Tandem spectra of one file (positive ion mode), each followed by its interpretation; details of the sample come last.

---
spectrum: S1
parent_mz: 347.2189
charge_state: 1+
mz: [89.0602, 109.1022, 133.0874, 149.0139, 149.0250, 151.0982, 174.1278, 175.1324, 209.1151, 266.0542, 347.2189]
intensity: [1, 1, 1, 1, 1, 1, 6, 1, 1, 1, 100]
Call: Tentative composition C19H32NaO4+. A better scan would help confirm this. Retention 5.5 min.

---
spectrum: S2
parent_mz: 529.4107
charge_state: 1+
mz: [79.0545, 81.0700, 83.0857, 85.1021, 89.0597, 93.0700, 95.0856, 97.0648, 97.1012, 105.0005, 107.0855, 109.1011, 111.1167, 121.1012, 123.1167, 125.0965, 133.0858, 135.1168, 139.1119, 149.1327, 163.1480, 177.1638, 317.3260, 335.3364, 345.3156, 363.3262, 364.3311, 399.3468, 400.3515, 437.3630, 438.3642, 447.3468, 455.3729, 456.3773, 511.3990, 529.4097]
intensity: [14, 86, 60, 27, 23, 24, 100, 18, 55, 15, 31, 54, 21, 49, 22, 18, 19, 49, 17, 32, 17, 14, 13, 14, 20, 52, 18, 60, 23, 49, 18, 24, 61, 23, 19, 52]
label: ["C6H7+", "C6H9+", "C6H11+", "C6H13+", null, "C7H9+", "C7H11+", "C6H9O+", "C7H13+", null, "C8H11+", "C8H13+", "C8H15+", "C9H13+", "C9H15+", "C8H13O+", null, "C10H15+", "C9H15O+", "C11H17+", "C12H19+", "C13H21+", null, null, null, "C24H43O2+ (C6H14O5 lost)", null, "C24H47O4+ (C6H10O3 lost)", null, "C27H49O4+ (C3H8O3 lost)", null, "C28H47O4+ (C2H10O3 lost)", "C27H51O5+ (C3H6O2 lost)", null, "C30H55O6+ (H2O lost)", "C30H57O7+ precursor"]
Call: Tentative composition C30H57O7+. Estimated probability 0.56. Retention 5.6 min.

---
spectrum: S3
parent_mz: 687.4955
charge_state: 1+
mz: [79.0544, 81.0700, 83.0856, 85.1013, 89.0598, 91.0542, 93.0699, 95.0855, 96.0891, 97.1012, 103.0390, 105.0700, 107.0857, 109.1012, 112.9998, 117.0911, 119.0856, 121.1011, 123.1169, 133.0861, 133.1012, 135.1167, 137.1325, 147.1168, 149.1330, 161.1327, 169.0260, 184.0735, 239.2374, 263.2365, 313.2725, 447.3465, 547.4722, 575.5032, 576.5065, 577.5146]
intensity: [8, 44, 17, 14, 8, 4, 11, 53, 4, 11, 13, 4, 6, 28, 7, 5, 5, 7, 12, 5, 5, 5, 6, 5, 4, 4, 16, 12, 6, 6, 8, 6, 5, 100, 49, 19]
label: ["C6H7+", "C6H9+", "C6H11+", "C6H13+", null, "C7H7+", "C7H9+", "C7H11+", null, "C7H13+", "C4H7O3+", "C8H9+", "C8H11+", "C8H13+", "CH6O4P+", "C6H13O2+", "C9H11+", "C9H13+", "C9H15+", null, "C10H13+", "C10H15+", "C10H17+", "C11H15+", "C11H17+", "C12H17+", "C4H10O5P+", "C9H12O4+•", "C16H31O+", "C18H31O+", "C19H37O3+", "C28H47O4+", "C35H63O4+ (C3H9O4P lost)", "C37H67O4+ (CH5O4P lost)", null, null]
Call: C38H72O8P+; most likely C38H71O8P as [M+H]+. No structure assigned. Likely class: Glycerophospholipids. Estimated probability 0.84. Retention 5.4 min.
Structure candidates for C38H71O8P [M+H]+, most likely first: CCCCCC=CCC=CCCCCCCCC(=O)OC(COC(=O)CCCCCCCCCCCCCCC)COP(=O)(O)OC (21%); CCCCCCCC=CCCCCCCCC(=O)OCC(COP(=O)(O)OC)OC(=O)CCCCCCCC=CCCCCCCC (5%); none of these (74%)

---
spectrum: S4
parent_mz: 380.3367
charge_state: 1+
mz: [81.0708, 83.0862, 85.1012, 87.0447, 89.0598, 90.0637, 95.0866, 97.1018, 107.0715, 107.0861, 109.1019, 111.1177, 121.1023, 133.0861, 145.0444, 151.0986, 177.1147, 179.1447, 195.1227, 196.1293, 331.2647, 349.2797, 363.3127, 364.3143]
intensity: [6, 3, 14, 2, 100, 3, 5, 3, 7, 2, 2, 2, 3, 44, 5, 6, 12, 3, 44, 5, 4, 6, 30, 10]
label: ["C6H9+", null, "C6H13+", null, null, null, null, null, null, null, null, null, null, null, null, null, null, null, "C8H19O5+ (C12H27N lost)", null, null, null, null, null]
Call: Likely 3,6,9,12-Tetraoxatetracosan-1-ol, CCCCCCCCCCCCOCCOCCOCCOCCO or a close isomer (C20H42O5, [M+NH4]+). Likely class: Organooxygen compounds. Estimated probability 0.81. Retention 5.5 min.
Structure candidates for C20H42O5 [M+NH4]+, most likely first: 3,6,9,12-Tetraoxatetracosan-1-ol, CCCCCCCCCCCCOCCOCCOCCOCCO (81%); 2-[2-[2-[2-(3-methylundecoxy)ethoxy]ethoxy]ethoxy]ethanol, CCCCCCCCC(C)CCOCCOCCOCCOCCO (6%); none of these (13%)

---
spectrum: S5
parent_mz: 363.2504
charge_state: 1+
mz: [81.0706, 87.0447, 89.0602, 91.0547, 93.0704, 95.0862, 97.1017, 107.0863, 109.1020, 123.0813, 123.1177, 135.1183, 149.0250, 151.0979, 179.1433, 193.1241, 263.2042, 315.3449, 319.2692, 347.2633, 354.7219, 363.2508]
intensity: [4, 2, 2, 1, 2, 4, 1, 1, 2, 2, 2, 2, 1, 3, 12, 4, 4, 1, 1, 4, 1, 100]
label: ["C6H9+", "C4H7O2+", null, "C7H7+", "C7H9+", "C7H11+", "C7H13+", "C8H11+", "C8H13+", "C8H11O+", "C9H15+", null, null, null, "C12H19O+ (C8H17NaO3 lost)", null, null, null, null, null, null, "C20H36NaO4+ precursor"]
Call: Tentative composition C20H36NaO4+. Estimated probability 0.51. Retention 5.6 min.

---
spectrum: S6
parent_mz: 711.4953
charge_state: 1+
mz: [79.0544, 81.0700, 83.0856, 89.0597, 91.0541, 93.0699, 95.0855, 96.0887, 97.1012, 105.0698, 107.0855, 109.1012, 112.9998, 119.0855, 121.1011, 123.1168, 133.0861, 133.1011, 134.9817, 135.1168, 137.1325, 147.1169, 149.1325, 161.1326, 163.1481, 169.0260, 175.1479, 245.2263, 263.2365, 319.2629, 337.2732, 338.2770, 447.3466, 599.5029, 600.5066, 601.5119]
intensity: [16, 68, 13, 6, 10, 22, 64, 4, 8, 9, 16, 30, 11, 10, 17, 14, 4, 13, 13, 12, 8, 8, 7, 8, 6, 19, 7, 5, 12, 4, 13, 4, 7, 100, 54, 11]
label: ["C6H7+", "C6H9+", "C6H11+", null, "C7H7+", "C7H9+", "C7H11+", null, "C7H13+", "C8H9+", "C8H11+", "C8H13+", "CH6O4P+", "C9H11+", "C9H13+", "C9H15+", null, "C10H13+", null, "C10H15+", "C10H17+", "C11H15+", "C11H17+", "C12H17+", "C12H19+", "C4H10O5P+", "C13H19+", "C18H29+", "C18H31O+", "C21H35O2+", "C21H37O3+", null, "C28H47O4+", "C39H67O4+ (CH5O4P lost)", null, null]
Call: Tentatively CCCCCC=CCC=CCCCCCCCC(=O)OCC(COP(=O)(O)OC)OC(=O)CCCCCCCC=CCC=CCCCCC or a related isomer (C40H71O8P, [M+H]+). Likely class: Glycerophospholipids. Estimated probability 0.56. Retention 5.5 min.
Structure candidates for C40H71O8P [M+H]+, most likely first: CCCCCC=CCC=CCCCCCCCC(=O)OCC(COP(=O)(O)OC)OC(=O)CCCCCCCC=CCC=CCCCCC (56%); none of these (44%)

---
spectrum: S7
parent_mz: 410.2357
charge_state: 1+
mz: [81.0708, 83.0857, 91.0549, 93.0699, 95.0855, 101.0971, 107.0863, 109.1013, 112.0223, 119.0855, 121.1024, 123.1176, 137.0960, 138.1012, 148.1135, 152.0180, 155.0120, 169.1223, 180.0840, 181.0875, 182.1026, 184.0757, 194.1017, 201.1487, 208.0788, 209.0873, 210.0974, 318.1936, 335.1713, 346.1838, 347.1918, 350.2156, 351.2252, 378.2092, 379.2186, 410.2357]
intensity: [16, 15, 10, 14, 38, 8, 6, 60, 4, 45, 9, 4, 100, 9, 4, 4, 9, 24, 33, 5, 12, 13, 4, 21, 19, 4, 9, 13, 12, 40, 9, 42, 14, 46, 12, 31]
label: ["C6H9+", "C6H11+", "C7H7+", "C7H9+", "C7H11+", null, "C8H11+", "C8H13+", "C5H6NS+", "C9H11+", null, "C9H15+", "C9H13O+", null, null, null, null, "C10H17O2+", "C10H14NS+", null, null, "C12H10NO+", null, "C11H21O3+", "C11H14NOS+", null, null, null, null, "C20H28NO2S+ (C2H8O2 lost)", null, "C20H32NO2S+ (C2H4O2 lost)", null, "C21H32NO3S+ (CH4O lost)", "C21H33NO3S+•", "C22H36NO4S+ precursor"]
Call: Tentative composition C22H36NO4S+. Estimated probability 0.76. Retention 5.6 min.

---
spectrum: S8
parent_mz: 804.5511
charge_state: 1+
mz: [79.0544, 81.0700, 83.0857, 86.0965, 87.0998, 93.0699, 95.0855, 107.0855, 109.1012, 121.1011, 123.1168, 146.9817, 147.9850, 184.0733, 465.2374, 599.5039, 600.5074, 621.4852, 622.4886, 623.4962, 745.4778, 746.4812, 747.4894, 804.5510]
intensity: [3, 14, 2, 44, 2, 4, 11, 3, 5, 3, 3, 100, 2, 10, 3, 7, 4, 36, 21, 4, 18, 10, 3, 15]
label: [null, "C6H9+", null, "C5H12N+", null, "C7H9+", "C7H11+", null, "C8H13+", null, null, "C2H5NaO4P+", null, null, null, null, null, null, null, null, "C41H71NaO8P+ (C3H9N lost)", null, null, "C44H80NNaO8P+ precursor"]
Call: Tentatively the lipid PC 36:4 (C44H80NO8P, [M+Na]+). Estimated probability 0.60. Retention 5.5 min.

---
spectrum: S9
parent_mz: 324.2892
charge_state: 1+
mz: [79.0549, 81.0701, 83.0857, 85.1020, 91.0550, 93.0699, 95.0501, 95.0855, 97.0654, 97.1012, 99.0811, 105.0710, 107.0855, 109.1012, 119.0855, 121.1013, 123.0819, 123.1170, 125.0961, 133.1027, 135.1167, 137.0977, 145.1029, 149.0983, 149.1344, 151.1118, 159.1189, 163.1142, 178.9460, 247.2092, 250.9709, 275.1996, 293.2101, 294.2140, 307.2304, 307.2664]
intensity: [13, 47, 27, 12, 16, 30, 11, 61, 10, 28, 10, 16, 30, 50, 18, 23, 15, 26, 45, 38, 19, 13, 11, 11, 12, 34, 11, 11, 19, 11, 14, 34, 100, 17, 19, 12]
label: ["C6H7+", "C6H9+", "C6H11+", "C6H13+", "C7H7+", "C7H9+", "C6H7O+", "C7H11+", "C6H9O+", "C7H13+", "C6H11O+", null, "C8H11+", "C8H13+", "C9H11+", "C9H13+", null, "C9H15+", "C8H13O+ (C12H25NO lost)", null, "C10H15+ (C10H23NO2 lost)", null, null, null, null, "C10H15O+ (C10H23NO lost)", null, null, null, null, null, null, null, null, null, null]
Call: Composition C20H38NO2+; not identified further. Estimated probability 1.00. Retention 5.4 min.

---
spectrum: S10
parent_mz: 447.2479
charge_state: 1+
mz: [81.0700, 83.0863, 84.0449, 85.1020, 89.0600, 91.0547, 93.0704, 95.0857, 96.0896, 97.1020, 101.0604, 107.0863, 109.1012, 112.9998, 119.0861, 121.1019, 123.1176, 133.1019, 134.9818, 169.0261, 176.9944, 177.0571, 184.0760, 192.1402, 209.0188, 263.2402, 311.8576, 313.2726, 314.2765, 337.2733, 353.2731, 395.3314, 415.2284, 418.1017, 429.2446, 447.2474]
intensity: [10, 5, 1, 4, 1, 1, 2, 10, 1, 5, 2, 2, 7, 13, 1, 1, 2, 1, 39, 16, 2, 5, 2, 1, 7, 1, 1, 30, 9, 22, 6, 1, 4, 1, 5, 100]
label: ["C6H9+", "C6H11+", null, "C6H13+", null, null, "C7H9+", "C7H11+", null, "C7H13+", "C5H9O2+", "C8H11+", "C8H13+", null, null, null, "C9H15+", null, "CH5NaO4P+", null, null, null, null, null, "C4H11NaO6P+", null, null, "C19H37O3+ (CH4NaO4P lost)", null, null, null, null, null, null, null, "C20H41NaO7P+ precursor"]
Call: Tentatively CCCCCCCCCCCCCCCC(=O)OCC(O)COP(=O)(O)OC or a related isomer (C20H41O7P, [M+Na]+). Likely class: Glycerophospholipids. Estimated probability 0.51. Retention 5.5 min.
Structure candidates for C20H41O7P [M+Na]+, most likely first: CCCCCCCCCCCCCCCC(=O)OCC(O)COP(=O)(O)OC (41%); CCCCCCCCCCCCCCCC(=O)OC(CO)COP(=O)(O)OC (in silico) (3%); none of these (56%)

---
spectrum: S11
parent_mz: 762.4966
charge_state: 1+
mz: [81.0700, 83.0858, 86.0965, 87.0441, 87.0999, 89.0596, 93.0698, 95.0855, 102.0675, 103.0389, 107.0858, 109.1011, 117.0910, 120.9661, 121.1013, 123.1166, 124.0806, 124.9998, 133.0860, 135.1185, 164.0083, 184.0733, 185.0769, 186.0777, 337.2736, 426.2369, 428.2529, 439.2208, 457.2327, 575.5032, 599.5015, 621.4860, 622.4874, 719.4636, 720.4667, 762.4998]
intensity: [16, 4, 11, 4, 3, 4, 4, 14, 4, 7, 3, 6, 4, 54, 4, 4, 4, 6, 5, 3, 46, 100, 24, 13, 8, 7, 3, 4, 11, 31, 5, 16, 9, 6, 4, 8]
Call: Fragments with one fitting formula: 133.0860 C6H13O3+, 109.1011 C8H13+, 103.0389 C4H7O3+, 95.0855 C7H11+, 86.0965 C5H12N+, 81.0700 C6H9+. Retention 5.5 min.

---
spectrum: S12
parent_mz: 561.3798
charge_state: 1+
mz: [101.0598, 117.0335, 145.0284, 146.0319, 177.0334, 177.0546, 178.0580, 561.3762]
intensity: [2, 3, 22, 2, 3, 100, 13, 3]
label: [null, null, "C9H5O2+", null, null, "C10H9O3+ feruloyl acylium", null, "C33H53O7+ precursor"]
Call: [M+H]+ of C33H52O7, probably COc1cc(C=CC(=O)OCC2COC(=O)CCCCCCCCCCCCCCCCCCCO2)ccc1O. Estimated probability 0.72. Retention 5.7 min.
Structure candidates for C33H52O7 [M+H]+, most likely first: COc1cc(C=CC(=O)OCC2COC(=O)CCCCCCCCCCCCCCCCCCCO2)ccc1O (72%); none of these (28%)

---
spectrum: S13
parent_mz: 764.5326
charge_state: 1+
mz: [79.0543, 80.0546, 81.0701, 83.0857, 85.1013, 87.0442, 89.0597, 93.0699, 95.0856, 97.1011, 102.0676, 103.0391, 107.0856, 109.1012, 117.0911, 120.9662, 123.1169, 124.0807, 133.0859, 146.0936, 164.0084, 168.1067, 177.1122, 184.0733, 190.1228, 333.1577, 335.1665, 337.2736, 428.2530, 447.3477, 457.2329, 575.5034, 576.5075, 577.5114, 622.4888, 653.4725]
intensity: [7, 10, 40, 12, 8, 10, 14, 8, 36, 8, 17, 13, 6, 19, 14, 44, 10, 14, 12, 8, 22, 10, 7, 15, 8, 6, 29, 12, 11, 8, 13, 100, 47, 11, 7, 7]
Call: Fragments with one fitting formula: 133.0859 C6H13O3+, 123.1169 C9H15+, 117.0911 C6H13O2+, 109.1012 C8H13+, 107.0856 C8H11+, 103.0391 C4H7O3+, 97.1011 C7H13+, 95.0856 C7H11+, 93.0699 C7H9+, 89.0597 C4H9O2+, 87.0442 C4H7O2+, 85.1013 C6H13+, 83.0857 C6H11+, 81.0701 C6H9+, 79.0543 C6H7+. Retention 5.5 min.

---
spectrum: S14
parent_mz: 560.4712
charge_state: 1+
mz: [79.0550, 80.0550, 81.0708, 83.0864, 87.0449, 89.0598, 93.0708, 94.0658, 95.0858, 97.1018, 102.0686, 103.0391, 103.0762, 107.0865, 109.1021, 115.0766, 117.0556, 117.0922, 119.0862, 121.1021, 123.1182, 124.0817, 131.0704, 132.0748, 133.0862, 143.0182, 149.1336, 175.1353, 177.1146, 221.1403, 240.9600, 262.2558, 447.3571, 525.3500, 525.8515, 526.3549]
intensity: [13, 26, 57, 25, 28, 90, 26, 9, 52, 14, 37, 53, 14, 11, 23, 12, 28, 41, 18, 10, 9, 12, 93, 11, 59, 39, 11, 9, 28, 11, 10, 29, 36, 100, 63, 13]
label: ["C6H7+", null, "C6H9+", "C6H11+", "C4H7O2+", null, "C7H9+", null, "C7H11+", "C7H13+", null, "C4H7O3+", "C5H11O2+", "C8H11+", "C8H13+", null, null, null, "C9H11+", "C9H13+", null, null, "C6H11O3+", null, null, null, null, null, null, null, null, null, null, null, null, null]
Call: Tentative composition C32H66NO4S+. A better scan would help confirm this. Estimated probability 0.86. Retention 5.5 min.

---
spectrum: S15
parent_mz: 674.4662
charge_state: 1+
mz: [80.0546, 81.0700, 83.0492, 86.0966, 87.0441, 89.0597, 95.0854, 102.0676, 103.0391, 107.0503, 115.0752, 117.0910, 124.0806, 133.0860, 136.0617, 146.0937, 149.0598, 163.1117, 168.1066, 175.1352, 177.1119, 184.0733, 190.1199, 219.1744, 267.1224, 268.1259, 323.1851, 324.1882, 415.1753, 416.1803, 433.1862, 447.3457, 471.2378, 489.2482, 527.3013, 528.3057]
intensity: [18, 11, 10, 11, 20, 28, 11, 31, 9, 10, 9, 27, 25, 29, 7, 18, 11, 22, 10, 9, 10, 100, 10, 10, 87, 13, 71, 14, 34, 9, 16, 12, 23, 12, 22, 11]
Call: Fragments with one fitting formula: 163.1117 C11H15O+, 136.0617 C5H6N5+, 133.0860 C6H13O3+, 117.0910 C6H13O2+, 115.0752 C6H11O2+, 103.0391 C4H7O3+, 95.0854 C7H11+, 89.0597 C4H9O2+, 87.0441 C4H7O2+, 86.0966 C5H12N+, 83.0492 C5H7O+, 81.0700 C6H9+. Retention 5.6 min.

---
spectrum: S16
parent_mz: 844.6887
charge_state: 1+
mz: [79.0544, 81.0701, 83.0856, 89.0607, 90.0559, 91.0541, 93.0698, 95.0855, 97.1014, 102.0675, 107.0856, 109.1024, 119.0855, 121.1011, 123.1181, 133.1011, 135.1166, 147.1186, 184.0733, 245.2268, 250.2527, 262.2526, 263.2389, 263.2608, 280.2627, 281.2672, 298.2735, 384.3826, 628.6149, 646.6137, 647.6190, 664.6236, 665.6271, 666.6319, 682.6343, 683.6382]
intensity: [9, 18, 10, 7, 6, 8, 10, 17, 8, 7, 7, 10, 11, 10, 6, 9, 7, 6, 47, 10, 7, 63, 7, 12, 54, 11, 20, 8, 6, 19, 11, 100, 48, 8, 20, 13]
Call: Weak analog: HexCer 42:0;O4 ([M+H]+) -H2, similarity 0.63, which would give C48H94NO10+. Losses from the precursor: C6H10O5 to 682.6343, C6H12O6 to 664.6236. Fragments with one fitting formula: 135.1166 C10H15+, 133.1011 C10H13+, 121.1011 C9H13+, 119.0855 C9H11+, 107.0856 C8H11+, 97.1014 C7H13+, 95.0855 C7H11+, 93.0698 C7H9+, 91.0541 C7H7+, 83.0856 C6H11+, 81.0701 C6H9+, 79.0544 C6H7+. Retention 5.6 min.

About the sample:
Species: Zea mays with Bacillus subtilis
Mass spectrometer: Q-Exactive
Preparation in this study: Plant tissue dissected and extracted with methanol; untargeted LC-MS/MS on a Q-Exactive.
Run details: material: corn plant tissue; extract: methanol; treatment: Bacillus subtilis inoculation
Data set: Corn-Bacillus Interaction V
Keywords: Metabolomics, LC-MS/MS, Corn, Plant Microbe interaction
